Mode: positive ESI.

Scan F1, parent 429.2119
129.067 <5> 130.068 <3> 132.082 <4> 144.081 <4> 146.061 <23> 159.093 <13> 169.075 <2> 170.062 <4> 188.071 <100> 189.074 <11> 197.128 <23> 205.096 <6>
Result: Tentative composition C22H29N4O5+. This scan alone may not settle the call. Eluted at 358 s.

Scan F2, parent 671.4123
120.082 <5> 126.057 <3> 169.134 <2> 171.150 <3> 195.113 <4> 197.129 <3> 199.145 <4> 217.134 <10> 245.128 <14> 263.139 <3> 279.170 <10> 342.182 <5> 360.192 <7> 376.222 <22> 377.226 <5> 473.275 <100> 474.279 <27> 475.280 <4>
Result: Tentatively CC(C)CC(NC(=O)C(Cc1ccccc1)NC(=O)C1CCCN1C(=O)C1CCCN1C(=O)C(NC(=O)C(N)C(C)C)C(C)C)C(=O)O or a related isomer (C35H54N6O7, [M+H]+). Eluted at 307 s.
Annotated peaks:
195.113 C10H15N2O2+
199.145 C10H19N2O2+
217.134 C13H17N2O+
245.128 C14H17N2O2+
279.170 C15H23N2O3+
360.192 C19H26N3O4+
376.222 C20H30N3O4+
473.275 C25H37N4O5+ (loss of C10H18N2O2)
Ranked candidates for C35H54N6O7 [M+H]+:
CC(C)CC(NC(=O)C(Cc1ccccc1)NC(=O)C1CCCN1C(=O)C1CCCN1C(=O)C(NC(=O)C(N)C(C)C)C(C)C)C(=O)O 58%
CCC(C)C(NC(=O)C(Cc1ccccc1)NC(=O)C1CCCN1C(=O)C1CCCN1C(=O)C(NC(=O)C(N)C(C)C)C(C)C)C(=O)O (in silico) 5%
none of these 37%

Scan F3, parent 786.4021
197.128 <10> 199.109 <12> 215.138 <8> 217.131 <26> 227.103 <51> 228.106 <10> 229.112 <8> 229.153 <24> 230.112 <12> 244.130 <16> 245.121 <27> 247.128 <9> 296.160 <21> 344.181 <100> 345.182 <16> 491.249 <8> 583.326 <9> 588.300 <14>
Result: Ion C38H56N7O11+, likely [M+H]+ of C38H55N7O11; structure open. Eluted at 360 s.
Annotated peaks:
197.128 C10H17N2O2+
199.109 C12H13N3+•
215.138 C10H19N2O3+
229.153 C11H21N2O3+
230.112 C9H16N3O4+

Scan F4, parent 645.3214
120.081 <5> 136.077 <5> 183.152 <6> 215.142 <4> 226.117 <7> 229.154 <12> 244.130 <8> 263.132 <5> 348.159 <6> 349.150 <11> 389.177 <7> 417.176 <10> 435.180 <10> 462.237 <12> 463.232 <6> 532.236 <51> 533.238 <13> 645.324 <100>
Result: Ion C29H46N6NaO9+, likely [M+Na]+ of C29H46N6O9; structure open. Eluted at 357 s.
Annotated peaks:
120.081 C8H10N+
215.142 C15H19O+
244.130 C13H19NNaO2+
263.132 C7H20N4NaO5+
348.159 C22H22NO3+
645.324 C29H46N6NaO9+ (precursor)

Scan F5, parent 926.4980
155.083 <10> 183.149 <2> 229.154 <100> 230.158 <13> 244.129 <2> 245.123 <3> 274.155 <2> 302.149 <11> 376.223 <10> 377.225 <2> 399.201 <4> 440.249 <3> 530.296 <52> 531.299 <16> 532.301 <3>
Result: Ion C45H68N9O12+, likely [M+H]+ of C45H67N9O12; structure open. Eluted at 290 s.
Annotated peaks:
229.154 C11H21N2O3+
302.149 C16H20N3O3+

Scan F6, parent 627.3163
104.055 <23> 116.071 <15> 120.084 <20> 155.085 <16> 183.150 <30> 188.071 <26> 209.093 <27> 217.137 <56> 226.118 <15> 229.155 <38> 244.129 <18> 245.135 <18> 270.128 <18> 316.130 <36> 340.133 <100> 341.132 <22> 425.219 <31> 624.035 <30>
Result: By mass alone: 155.085 C12H11+, 116.071 C5H10NO2+. No confident formula. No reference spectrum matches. Eluted at 336 s.

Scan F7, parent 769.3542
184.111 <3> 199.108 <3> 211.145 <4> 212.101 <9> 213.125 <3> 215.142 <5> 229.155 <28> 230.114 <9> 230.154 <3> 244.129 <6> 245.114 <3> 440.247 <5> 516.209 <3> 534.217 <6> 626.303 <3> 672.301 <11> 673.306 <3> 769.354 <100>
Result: Ion C39H50N6NaO9+, likely [M+Na]+ of C39H50N6O9; structure open. This ion alone may not settle the call. Eluted at 359 s.
Annotated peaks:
184.111 C13H14N+
215.142 C15H19O+
230.154 C15H20NO+
769.354 C39H50N6NaO9+ (precursor)

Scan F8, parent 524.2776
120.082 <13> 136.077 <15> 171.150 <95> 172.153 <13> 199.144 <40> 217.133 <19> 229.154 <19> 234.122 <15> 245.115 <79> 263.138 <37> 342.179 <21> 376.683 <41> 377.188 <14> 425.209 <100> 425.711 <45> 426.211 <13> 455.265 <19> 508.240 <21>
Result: By mass alone: 171.150 C9H19N2O+. No confident formula. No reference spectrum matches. Eluted at 294 s.

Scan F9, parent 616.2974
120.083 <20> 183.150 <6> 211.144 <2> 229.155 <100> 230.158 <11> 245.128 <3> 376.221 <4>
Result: Ion C30H42N5O9+, likely [M+H]+ of C30H41N5O9; structure open. Eluted at 351 s.
Annotated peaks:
183.150 C10H19N2O+
229.155 C11H21N2O3+
Ranked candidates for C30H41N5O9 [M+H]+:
CCC(C)C(NC(=O)C1CCCN1C(=O)C(Cc1ccccc1)NC(=O)C(CCC(=O)O)NC(=O)C1CCC(=O)N1)C(=O)O (in silico) 7%
CC(C)CC(NC(=O)C1CCCN1C(=O)C(Cc1ccccc1)NC(=O)C(CCC(=O)O)NC(=O)C1CCC(=O)N1)C(=O)O (in silico) 4%
none of these 89%

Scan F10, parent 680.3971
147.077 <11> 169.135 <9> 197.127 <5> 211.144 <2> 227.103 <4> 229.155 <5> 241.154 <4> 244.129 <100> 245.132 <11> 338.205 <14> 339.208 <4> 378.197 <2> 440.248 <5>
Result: Ion C32H54N7O9+, likely [M+H]+ of C32H53N7O9; structure open. Eluted at 343 s.
Annotated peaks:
197.127 C10H17N2O2+
229.155 C11H21N2O3+
338.205 C17H28N3O4+

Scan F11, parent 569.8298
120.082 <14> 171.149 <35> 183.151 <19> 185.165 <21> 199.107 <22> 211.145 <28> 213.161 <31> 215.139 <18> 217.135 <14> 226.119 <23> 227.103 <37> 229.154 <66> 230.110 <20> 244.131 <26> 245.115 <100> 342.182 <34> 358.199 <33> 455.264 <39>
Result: By mass alone: 171.149 C9H19N2O+. No confident formula. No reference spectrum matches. Eluted at 313 s.

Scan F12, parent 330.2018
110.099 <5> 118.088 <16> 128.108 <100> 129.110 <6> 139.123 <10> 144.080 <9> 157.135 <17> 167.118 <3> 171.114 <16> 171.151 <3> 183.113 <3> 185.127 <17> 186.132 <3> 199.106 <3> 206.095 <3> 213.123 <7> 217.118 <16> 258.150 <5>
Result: By mass alone: 139.123 C8H15N2+. No confident formula. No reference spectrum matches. Eluted at 296 s.

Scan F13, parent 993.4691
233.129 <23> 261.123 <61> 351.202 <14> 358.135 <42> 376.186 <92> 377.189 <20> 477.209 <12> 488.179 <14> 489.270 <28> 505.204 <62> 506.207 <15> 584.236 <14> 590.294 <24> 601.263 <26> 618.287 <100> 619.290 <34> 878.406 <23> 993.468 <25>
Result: Ion C47H65N10O14+, likely [M+H]+ of C47H64N10O14; structure open. Eluted at 307 s.
Annotated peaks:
233.129 C13H17N2O2+
261.123 C14H17N2O3+
993.468 C47H65N10O14+ (precursor)

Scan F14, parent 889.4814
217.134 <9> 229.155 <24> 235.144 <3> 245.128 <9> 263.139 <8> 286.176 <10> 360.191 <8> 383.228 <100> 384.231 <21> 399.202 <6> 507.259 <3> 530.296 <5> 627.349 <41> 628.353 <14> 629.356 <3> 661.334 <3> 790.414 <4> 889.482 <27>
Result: Tentatively CCC(C)C(NC(=O)C1CCCN1C(=O)CNC(=O)C1CCCN1C(=O)C(Cc1ccccc1)NC(=O)C1CCCN1C(=O)C(Cc1ccc(O)cc1)NC(=O)C(N)C(C)C)C(=O)O or a related isomer (C46H64N8O10, [M+H]+). Class: Carboxylic acids and derivatives. Eluted at 303 s.
Annotated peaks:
217.134 C13H17N2O+
229.155 C11H21N2O3+
245.128 C14H17N2O2+
263.139 C14H19N2O3+
889.482 C46H65N8O10+ (precursor)
Ranked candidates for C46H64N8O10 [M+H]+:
CCC(C)C(NC(=O)C1CCCN1C(=O)CNC(=O)C1CCCN1C(=O)C(Cc1ccccc1)NC(=O)C1CCCN1C(=O)C(Cc1ccc(O)cc1)NC(=O)C(N)C(C)C)C(=O)O 38%
none of these 62%

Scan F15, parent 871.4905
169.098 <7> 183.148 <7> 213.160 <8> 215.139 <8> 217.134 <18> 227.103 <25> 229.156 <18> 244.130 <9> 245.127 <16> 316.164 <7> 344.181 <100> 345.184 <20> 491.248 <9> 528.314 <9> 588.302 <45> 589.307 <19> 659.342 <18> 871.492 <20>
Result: Ion C43H67N8O11+, likely [M+H]+ of C43H66N8O11; structure open. Eluted at 300 s.
Annotated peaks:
183.148 C10H19N2O+
213.160 C11H21N2O2+
215.139 C10H19N2O3+
217.134 C13H17N2O+
229.156 C14H19N3+•
244.130 C11H14N7+
245.127 C14H17N2O2+
316.164 C17H22N3O3+
871.492 C43H67N8O11+ (precursor)

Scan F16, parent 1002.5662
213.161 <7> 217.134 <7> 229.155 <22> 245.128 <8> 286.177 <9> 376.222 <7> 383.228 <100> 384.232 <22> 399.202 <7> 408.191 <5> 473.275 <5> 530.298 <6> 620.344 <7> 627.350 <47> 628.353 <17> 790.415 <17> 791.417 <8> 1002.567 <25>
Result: Ion C52H76N9O11+, likely [M+H]+ of C52H75N9O11; structure open. Eluted at 316 s.
Annotated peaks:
217.134 C13H17N2O+
229.155 C11H21N2O3+
245.128 C14H17N2O2+
1002.567 C52H76N9O11+ (precursor)

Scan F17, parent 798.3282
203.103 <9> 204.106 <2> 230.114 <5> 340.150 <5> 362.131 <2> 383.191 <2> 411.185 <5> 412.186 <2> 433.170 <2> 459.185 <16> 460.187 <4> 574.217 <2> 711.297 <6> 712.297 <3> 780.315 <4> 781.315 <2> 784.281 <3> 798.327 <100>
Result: Tentative composition C35H49N7NaO13+. Eluted at 345 s.
Annotated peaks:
780.315 C35H47N7NaO12+ (loss of H2O)
798.327 C35H49N7NaO13+ (precursor)

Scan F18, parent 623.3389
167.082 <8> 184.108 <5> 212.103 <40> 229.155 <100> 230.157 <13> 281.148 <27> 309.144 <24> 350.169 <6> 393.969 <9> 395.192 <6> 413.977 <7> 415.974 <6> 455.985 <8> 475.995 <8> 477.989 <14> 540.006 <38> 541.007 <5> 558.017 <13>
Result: Tentative composition C29H47N6O9+. Eluted at 355 s.
Annotated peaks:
167.082 C8H11N2O2+
184.108 C8H14N3O2+
212.103 C9H14N3O3+
229.155 C11H21N2O3+
350.169 C17H24N3O5+
395.192 C18H27N4O6+

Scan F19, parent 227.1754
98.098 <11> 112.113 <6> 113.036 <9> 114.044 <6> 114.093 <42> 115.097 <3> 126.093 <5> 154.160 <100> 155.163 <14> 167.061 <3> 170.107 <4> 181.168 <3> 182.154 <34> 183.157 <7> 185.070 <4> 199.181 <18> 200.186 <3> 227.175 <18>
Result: Tentative composition C12H23N2O2+. The call may need more than this one scan. Eluted at 348 s.

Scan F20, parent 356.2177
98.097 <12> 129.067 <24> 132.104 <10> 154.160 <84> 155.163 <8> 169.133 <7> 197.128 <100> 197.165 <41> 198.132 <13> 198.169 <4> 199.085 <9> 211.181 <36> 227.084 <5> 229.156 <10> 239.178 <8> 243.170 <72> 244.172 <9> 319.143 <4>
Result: Tentative composition C17H30N3O5+. Eluted at 335 s.
Annotated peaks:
98.097 C6H12N+
169.133 C9H17N2O+ (loss of C8H13NO4)
197.128 C10H17N2O2+ (loss of C7H13NO3)
197.165 C11H21N2O+ (loss of C6H9NO4)
211.181 C12H23N2O+ (loss of C5H7NO4)
229.156 C14H19N3+•
243.170 C12H23N2O3+ (loss of C5H7NO2)

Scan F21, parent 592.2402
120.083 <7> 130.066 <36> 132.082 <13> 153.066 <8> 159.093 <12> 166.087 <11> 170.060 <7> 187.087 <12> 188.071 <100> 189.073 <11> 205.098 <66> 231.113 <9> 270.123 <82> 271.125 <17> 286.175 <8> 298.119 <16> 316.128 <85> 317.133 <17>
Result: Tentative composition C30H34N5O8+. Eluted at 339 s.
Annotated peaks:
153.066 C7H9N2O2+
166.087 C9H12NO2+
170.060 C11H8NO+
188.071 C11H10NO2+
205.098 C11H13N2O2+
231.113 C13H15N2O2+
270.123 C15H16N3O2+
286.175 C13H24N3O4+
316.128 C16H18N3O4+
Ranked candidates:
O=C(O)CCC(NC(=O)C(Cc1c[nH]c2ccccc12)NC(=O)C1CCC(=O)N1)C(=O)NC(Cc1ccccc1)C(=O)O as [M+H]+ (in silico) 6%
NC(CCC(=O)O)C(=O)NC(Cc1c[nH]c2ccccc12)C(=O)NC(CCC(=O)O)C(=O)NC(Cc1ccccc1)C(=O)O as [M+H-H2O]+ (in silico) 4%
none of these 90%

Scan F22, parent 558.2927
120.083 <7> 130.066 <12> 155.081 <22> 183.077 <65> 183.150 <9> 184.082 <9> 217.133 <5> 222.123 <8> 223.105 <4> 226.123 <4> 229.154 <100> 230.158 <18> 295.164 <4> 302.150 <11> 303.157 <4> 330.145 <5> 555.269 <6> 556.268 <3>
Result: Ion C28H40N5O7+, likely [M+H]+ of C28H39N5O7; structure open. Eluted at 354 s.
Annotated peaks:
155.081 C7H11N2O2+
217.133 C13H17N2O+
222.123 C11H16N3O2+
229.154 C11H21N2O3+
302.150 C16H20N3O3+

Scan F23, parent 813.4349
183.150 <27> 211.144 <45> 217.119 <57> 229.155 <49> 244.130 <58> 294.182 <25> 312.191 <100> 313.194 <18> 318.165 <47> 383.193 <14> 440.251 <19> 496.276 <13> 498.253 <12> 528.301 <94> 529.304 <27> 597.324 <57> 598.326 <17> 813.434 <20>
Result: Ion C36H61N8O13+, likely [M+H]+ of C36H60N8O13; structure open. Eluted at 278 s.
Annotated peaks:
183.150 C10H19N2O+
211.144 C11H19N2O2+
229.155 C11H21N2O3+
813.434 C36H61N8O13+ (precursor)

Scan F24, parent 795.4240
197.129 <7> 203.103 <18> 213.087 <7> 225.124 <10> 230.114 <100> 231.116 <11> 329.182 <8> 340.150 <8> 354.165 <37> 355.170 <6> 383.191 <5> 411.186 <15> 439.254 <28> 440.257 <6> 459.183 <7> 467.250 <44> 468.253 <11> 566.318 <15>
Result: Ion C36H59N8O12+, likely [M+H]+ of C36H58N8O12; structure open. Eluted at 347 s.
Annotated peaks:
225.124 C11H17N2O3+
Ranked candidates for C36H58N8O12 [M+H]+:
CCC(C)C(NC(=O)C(CCC(=O)O)NC(=O)C(CC(C)C)NC(=O)C1CCC(=O)N1)C(=O)NC(C(=O)N1CCCC1C(=O)NC(CC(N)=O)C(=O)O)C(C)C (in silico) 8%
CCC(C)C(NC(=O)C1CCC(=O)N1)C(=O)NC(CCC(=O)O)C(=O)NC(C(=O)NC(C(=O)N1CCCC1C(=O)NC(CC(N)=O)C(=O)O)C(C)C)C(C)CC (in silico) 3%
none of these 89%

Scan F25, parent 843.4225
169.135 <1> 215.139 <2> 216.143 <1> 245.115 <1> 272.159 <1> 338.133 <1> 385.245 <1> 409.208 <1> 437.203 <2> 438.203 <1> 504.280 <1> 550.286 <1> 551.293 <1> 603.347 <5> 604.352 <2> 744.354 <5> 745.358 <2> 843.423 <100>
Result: Ion C38H60N8NaO12+, likely [M+Na]+ of C38H60N8O12; structure open. This ion alone may not settle the call. Eluted at 329 s.

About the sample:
Organism: Staphylococcus aureus
Instrument: maXis
Medium: BHI liquid medium
Treatment: monoculture
Method: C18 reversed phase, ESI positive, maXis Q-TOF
Setting: anaerobic culture
Material: culture supernatant XAD16 extract
Strain: JE2
Dataset: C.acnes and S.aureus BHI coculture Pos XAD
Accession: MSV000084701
